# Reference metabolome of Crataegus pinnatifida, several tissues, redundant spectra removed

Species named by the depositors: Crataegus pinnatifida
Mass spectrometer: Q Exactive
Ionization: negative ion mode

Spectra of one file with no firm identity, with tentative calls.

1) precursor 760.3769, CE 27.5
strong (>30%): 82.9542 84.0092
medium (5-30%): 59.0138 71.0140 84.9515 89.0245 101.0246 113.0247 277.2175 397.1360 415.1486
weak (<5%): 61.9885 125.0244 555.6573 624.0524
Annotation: Fragments with one fitting formula: 113.0247 C5H5O3-, 101.0246 C4H5O3-, 89.0245 C3H5O3-, 84.0092 C3H2NO2-, 71.0140 C3H3O2-, 59.0138 C2H3O2-. No confident formula. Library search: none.

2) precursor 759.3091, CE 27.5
strong (>30%): 121.0296 [C7H5O2-] 249.0620 [C9H13O8-] 371.0991 [C16H19O10-]
medium (5-30%): 59.0139 [C2H3O2-] 71.0138 [C3H3O2-] 75.0087 [C2H3O3-] 85.0296 [C4H5O2-] 87.0088 [C3H3O3-] 95.0140 [C5H3O2-] 99.0088 [C4H3O3-] 113.0246 [C5H5O3-] 231.0511 [C9H11O7-]
weak (<5%): 57.0346 72.9931 [C2HO3-] 73.0296 89.0245 [C3H5O3-] 117.0193 175.0249
Annotation: Ion formula probably C35H51O18-. Estimated probability 0.81.

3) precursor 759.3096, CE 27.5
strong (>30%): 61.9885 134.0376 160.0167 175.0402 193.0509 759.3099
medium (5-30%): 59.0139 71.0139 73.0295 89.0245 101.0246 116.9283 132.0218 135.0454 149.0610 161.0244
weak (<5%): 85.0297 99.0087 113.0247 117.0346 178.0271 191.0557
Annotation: Fragments with one fitting formula: 101.0246 C4H5O3-, 89.0245 C3H5O3-, 73.0295 C3H5O2-, 71.0139 C3H3O2-, 59.0139 C2H3O2-. Possible markers: 89.0245 (lactate). No confident formula. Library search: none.

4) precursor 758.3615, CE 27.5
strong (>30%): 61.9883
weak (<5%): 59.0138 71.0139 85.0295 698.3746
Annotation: Formula candidates: C36H56NO16- (94% of fragment height). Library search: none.

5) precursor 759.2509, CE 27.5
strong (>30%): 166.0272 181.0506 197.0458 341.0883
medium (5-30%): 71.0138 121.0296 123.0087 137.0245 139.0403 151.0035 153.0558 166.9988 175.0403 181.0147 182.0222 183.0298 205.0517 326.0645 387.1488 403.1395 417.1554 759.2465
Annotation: Formula candidates: C37H43O17- (93% of fragment height). The first would be C37H44O17 as [M-H]-. Assuming C37H43O17-: assigned ions: 417.1554 C22H25O8-, 403.1395 C21H23O8-, 341.0883 C15H17O9-, 205.0517 C11H9O4-, 197.0458 C9H9O5-, 183.0298 C8H7O5-, 181.0506 C9H9O4-, 181.0147 C8H5O5-, 175.0403 C10H7O3-, 153.0558 C8H9O3-, 139.0403 C7H7O3-, 137.0245 C7H5O3-, 121.0296 C7H5O2-, 71.0138 C3H3O2-. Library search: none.

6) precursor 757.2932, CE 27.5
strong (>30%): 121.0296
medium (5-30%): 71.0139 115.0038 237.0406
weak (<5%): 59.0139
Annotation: Formula candidates: C35H49O18- (92% of fragment height); C36H45N4O14- (92% of fragment height). The first would be C35H50O18 as [M-H]-. Assuming C35H49O18-: assigned ions: 237.0406 C11H9O6-, 121.0296 C7H5O2-, 115.0038 C4H3O4-, 71.0139 C3H3O2-. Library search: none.

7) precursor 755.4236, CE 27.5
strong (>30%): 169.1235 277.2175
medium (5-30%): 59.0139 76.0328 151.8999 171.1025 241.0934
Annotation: Fragments with one fitting formula: 171.1025 C9H15O3-, 169.1235 C10H17O2-, 59.0139 C2H3O2-. Formula candidates: C39H63O14- (82% of fragment height). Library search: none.

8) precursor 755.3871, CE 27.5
strong (>30%): 59.0139 [C2H3O2-] 71.0138 [C3H3O2-] 85.0295 [C4H5O2-] 533.3178 [C23H49O13-] 695.3665 [C36H55O13- loss of C2H4O2]
medium (5-30%): 55.0188 [C3H3O-] 57.0345 [C3H5O-] 73.0294 [C3H5O2-] 83.0138 [C4H3O2-] 89.0245 [C3H5O3-] 99.0088 [C4H3O3-] 101.0244 [C4H5O3-] 113.0246 [C5H5O3-] 119.0353 [C4H7O4-] 161.0457 [C6H9O5-] 371.2227 [C23H31O4-]
weak (<5%): 61.9884 83.0502 [C5H7O-] 84.0219 95.0138 [C5H3O2-] 95.0870 696.3741
Annotation: [M+CH3COO]- of C36H56O13; probably Periplocin, COC1CC(OC2CCC3(C)C4CCC5(C)C(C6=CC(=O)OC6)CCC5(O)C4CCC3(O)C2)OC(C)C1OC1OC(CO)C(O)C(O)C1O or a near isomer. Estimated probability 0.76.
Possible structures for C36H56O13 [M+CH3COO]- (probability): Periplocin, COC1CC(OC2CCC3(C)C4CCC5(C)C(C6=CC(=O)OC6)CCC5(O)C4CCC3(O)C2)OC(C)C1OC1OC(CO)C(O)C(O)C1O (0.13); COC1CC(OC2CC(O)C3(C)C(CCC4C3CCC3(C)C(C5=CC(=O)OC5)CCC43O)C2)OC(C)C1OC1OC(CO)C(O)C(O)C1O (in silico) (0.03); not listed (0.84)

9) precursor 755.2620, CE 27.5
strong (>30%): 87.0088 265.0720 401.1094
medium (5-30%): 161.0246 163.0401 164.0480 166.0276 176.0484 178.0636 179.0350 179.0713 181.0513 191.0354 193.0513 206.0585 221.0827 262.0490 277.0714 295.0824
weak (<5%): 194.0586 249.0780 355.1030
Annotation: Formula candidates: C31H47O21- (100% of fragment height). Assuming C31H47O21-: main product ions: 401.1094 C17H21O11-, 355.1030 C16H19O9-, 295.0824 C14H15O7-, 277.0714 C14H13O6-, 265.0720 C13H13O6-, 221.0827 C12H13O4-, 193.0513 C10H9O4-, 191.0354 C10H7O4-, 181.0513 C9H9O4-, 179.0713 C10H11O3-, 179.0350 C9H7O4-, 163.0401 C9H7O3-, 161.0246 C9H5O3-, 87.0088 C3H3O3-. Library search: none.

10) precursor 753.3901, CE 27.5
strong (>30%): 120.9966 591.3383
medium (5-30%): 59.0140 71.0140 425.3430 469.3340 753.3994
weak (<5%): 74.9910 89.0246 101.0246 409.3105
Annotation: Mass differences fit C6H10O5 to 591.3383. Fragments with one fitting formula: 71.0140 C3H3O2-, 59.0140 C2H3O2-. No confident formula. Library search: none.

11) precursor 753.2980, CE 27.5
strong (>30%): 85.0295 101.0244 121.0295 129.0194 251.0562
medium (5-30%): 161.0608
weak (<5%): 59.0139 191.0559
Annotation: Formula candidates: C36H49O17- (98% of fragment height). The first would be C36H50O17 as [M-H]-. Assuming C36H49O17-: peaks explained: 251.0562 C12H11O6-, 161.0608 C10H9O2-, 129.0194 C5H5O4-, 121.0295 C7H5O2-, 101.0244 C4H5O3-, 85.0295 C4H5O2-. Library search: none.

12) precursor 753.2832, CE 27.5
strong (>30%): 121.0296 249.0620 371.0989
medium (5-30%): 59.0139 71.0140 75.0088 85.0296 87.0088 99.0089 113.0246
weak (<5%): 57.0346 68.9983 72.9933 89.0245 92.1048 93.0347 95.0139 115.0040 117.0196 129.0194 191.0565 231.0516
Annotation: Formula candidates: C32H49O20- (100% of fragment height); C43H46O10P- (100% of fragment height); C33H45N4O16- (100% of fragment height). Assuming C32H49O20-: main product ions: 371.0989 C16H19O10-, 249.0620 C9H13O8-, 231.0516 C9H11O7-, 121.0296 C7H5O2-, 113.0246 C5H5O3-, 99.0089 C4H3O3-, 95.0139 C5H3O2-, 89.0245 C3H5O3-, 87.0088 C3H3O3-, 85.0296 C4H5O2-, 75.0088 C2H3O3-, 72.9933 C2HO3-, 71.0140 C3H3O2-, 59.0139 C2H3O2-. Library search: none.

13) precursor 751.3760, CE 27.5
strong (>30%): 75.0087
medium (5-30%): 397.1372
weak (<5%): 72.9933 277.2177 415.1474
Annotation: Fragments with one fitting formula: 75.0087 C2H3O3-. Formula candidates: C46H56O7P- (100% of fragment height). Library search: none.

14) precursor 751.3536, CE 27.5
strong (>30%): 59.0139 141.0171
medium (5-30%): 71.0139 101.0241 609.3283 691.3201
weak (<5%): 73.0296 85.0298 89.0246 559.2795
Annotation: Fragments with one fitting formula: 101.0241 C4H5O3-, 71.0139 C3H3O2-, 59.0139 C2H3O2-. No confident formula. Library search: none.

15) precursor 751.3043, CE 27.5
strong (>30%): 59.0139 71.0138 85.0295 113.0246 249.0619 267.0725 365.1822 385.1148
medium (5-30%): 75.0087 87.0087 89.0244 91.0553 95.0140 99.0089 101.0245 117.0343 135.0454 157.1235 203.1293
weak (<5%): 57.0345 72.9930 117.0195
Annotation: Formula candidates: C33H51O19- (100% of fragment height). Assuming C33H51O19-: fragments: 385.1148 C17H21O10-, 365.1822 C16H29O9-, 267.0725 C9H15O9-, 249.0619 C9H13O8-, 203.1293 C10H19O4-, 157.1235 C9H17O2-, 135.0454 C8H7O2-, 117.0343 C8H5O-, 117.0195 C4H5O4-, 113.0246 C5H5O3-, 101.0245 C4H5O3-, 99.0089 C4H3O3-, 95.0140 C5H3O2-, 91.0553 C7H7-, 89.0244 C3H5O3-, 87.0087 C3H3O3-, 85.0295 C4H5O2-, 75.0087 C2H3O3-, 72.9930 C2HO3-, 71.0138 C3H3O2-, 59.0139 C2H3O2-, 57.0345 C3H5O-. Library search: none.

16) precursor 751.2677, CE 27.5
strong (>30%): 191.0564 [C7H11O6-]
medium (5-30%): 85.0295 [C4H5O2-] 353.0885 [C16H17O9-]
weak (<5%): 93.0346 161.0246
Annotation: Ion formula probably C32H47O20-. Estimated probability 0.51.

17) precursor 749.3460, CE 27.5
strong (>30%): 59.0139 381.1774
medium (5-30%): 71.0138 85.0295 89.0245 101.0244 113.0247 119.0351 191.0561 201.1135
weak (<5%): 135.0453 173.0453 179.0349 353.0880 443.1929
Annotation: Fragments with one fitting formula: 119.0351 C4H7O4-, 113.0247 C5H5O3-, 101.0244 C4H5O3-, 89.0245 C3H5O3-, 85.0295 C4H5O2-, 71.0138 C3H3O2-, 59.0139 C2H3O2-. Possible markers: 89.0245 (lactate). Formula candidates: C42H54O10P- (100% of fragment height); C32H53N4O16- (100% of fragment height); C31H57O20- (97% of fragment height). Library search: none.

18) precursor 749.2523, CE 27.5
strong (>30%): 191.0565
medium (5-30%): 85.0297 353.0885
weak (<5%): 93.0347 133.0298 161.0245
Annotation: Formula candidates: C32H45O20- (100% of fragment height). Assuming C32H45O20-: fragment formulas: 353.0885 C16H17O9-, 191.0565 C7H11O6-, 85.0297 C4H5O2-. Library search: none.

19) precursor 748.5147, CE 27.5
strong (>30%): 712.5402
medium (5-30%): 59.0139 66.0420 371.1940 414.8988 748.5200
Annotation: Mass differences fit HCl to 712.5402. Fragments with one fitting formula: 59.0139 C2H3O2-. No confident formula. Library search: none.

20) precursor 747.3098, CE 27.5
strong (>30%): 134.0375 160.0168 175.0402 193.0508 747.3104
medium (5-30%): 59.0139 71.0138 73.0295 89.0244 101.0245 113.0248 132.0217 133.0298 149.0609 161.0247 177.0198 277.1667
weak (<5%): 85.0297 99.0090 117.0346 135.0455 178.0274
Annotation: Fragments with one fitting formula: 113.0248 C5H5O3-, 101.0245 C4H5O3-, 89.0244 C3H5O3-, 73.0295 C3H5O2-, 71.0138 C3H3O2-, 59.0139 C2H3O2-. Formula candidates: C34H51O18- (100% of fragment height). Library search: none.

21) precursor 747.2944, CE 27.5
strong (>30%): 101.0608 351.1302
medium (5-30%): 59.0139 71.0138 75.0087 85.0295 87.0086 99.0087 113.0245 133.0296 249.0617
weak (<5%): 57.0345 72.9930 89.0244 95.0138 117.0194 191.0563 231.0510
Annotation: Fragments with one fitting formula: 113.0245 C5H5O3-, 101.0608 C5H9O2-, 99.0087 C4H3O3-, 87.0086 C3H3O3-, 85.0295 C4H5O2-, 75.0087 C2H3O3-, 71.0138 C3H3O2-, 59.0139 C2H3O2-. Possible markers: 113.0245 (hexuronic acid or hexose fragment). Formula candidates: C41H48O11P- (100% of fragment height); C31H47N4O17- (100% of fragment height). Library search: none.

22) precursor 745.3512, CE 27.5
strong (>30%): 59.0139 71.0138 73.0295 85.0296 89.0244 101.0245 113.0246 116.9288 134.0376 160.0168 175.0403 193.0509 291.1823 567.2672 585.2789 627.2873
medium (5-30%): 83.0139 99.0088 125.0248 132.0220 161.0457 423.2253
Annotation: Fragments with one fitting formula: 161.0457 C6H9O5-, 125.0248 C6H5O3-, 113.0246 C5H5O3-, 101.0245 C4H5O3-, 99.0088 C4H3O3-, 89.0244 C3H5O3-, 85.0296 C4H5O2-, 83.0139 C4H3O2-, 73.0295 C3H5O2-, 71.0138 C3H3O2-, 59.0139 C2H3O2-. Possible markers: 161.0457 (hexose fragment), 113.0246 (hexuronic acid or hexose fragment), 89.0244 (lactate). Formula candidates: C43H54O9P- (96% of fragment height). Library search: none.
